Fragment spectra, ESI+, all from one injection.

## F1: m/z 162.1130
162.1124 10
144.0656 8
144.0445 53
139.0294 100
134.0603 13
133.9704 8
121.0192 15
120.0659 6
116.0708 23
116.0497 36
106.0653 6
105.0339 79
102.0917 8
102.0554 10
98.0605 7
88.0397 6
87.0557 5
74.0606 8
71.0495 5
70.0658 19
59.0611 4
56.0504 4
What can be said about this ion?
Neutral losses: C2H6O to 116.0708. Ion formula probably C7H16NO3+. Retention 1.0 min.

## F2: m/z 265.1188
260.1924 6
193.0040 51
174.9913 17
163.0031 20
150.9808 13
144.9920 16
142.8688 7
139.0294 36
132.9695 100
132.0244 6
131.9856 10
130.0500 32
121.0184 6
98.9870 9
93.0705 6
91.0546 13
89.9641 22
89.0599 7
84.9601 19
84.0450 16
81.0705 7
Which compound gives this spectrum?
Ion formula C13H17N2O4+; adduct and structure open. A better scan would help confirm this. Much of the strong signal is not assigned to this ion. Retention 1.0 min.

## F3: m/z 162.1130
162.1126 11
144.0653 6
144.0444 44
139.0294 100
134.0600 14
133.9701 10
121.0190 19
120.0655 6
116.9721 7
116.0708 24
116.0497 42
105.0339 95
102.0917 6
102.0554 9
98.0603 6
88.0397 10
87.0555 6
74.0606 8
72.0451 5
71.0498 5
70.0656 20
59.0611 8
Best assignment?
Neutral losses: C2H6O to 116.0708. Ion formula probably C7H16NO3+. Retention 1.0 min.

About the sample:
Source given for the study: chemicals
Acquired on: Q Exactive Plus
Sample metadata: dose: 10 uM; treatment: wipe 5 sec, two swabs; material: phenylacetylglutamine swabbed from metal surface
Study: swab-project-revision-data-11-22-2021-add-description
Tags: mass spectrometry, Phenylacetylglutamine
